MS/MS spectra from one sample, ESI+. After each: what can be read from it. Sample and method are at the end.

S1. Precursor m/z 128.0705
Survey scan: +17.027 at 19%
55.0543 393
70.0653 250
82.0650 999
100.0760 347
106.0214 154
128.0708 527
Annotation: Likely formula C6H9NO2 ([M+H]+, ion C6H10NO2+). Estimated probability 0.80. Observed at 14.8 min. CE 50.
Peaks:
  128.0708: C6H10NO2+ precursor
  100.0760: C5H10NO+ (CO lost)
  82.0650: C5H8N+ (CH2O2 lost)
  70.0653: C4H8N+ (C2H2O2 lost)
  55.0543: C4H7+ (C2H3NO2 lost)

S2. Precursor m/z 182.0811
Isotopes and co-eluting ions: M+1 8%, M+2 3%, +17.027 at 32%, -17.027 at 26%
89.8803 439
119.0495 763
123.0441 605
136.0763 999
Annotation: Likely formula C9H11NO3 ([M+H]+, ion C9H12NO3+). Estimated probability 0.77. Observed at 14.8 min. CE 50.
Peaks:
  136.0763: C8H10NO+ (CH2O2 lost)
  123.0441: C7H7O2+ (C2H5NO lost)
  119.0495: C8H7O+ (CH5NO2 lost)
Chance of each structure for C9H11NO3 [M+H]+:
  o-Tyrosine, NC(Cc1ccccc1O)C(=O)O, p=0.30
  Tyrosine, NC(Cc1ccc(O)cc1)C(=O)O, p=0.24
  3-Hydroxyphenylalanine, NC(Cc1cccc(O)c1)C(=O)O, p=0.05
  none of these, p=0.41

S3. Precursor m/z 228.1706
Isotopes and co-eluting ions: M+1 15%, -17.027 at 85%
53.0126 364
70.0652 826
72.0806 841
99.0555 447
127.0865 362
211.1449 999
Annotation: Likely formula C11H21N3O2 ([M+H]+, ion C11H22N3O2+). Estimated probability 0.74. Observed at 14.8 min. CE 50.
Peaks:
  211.1449: C11H19N2O2+ (NH3 lost)
  127.0865: C6H11N2O+
  99.0555: C4H7N2O+
  72.0806: C4H10N+
  70.0652: C4H8N+
  53.0126: C2HN2+

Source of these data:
Organism or sample type: Escherichia coli
Mass spectrometer: Thermo Orbitrap Exploris 240
Sample: time: 4 h; strain: clinical isolate; material: culture supernatant; dose: 4x MIC
Study: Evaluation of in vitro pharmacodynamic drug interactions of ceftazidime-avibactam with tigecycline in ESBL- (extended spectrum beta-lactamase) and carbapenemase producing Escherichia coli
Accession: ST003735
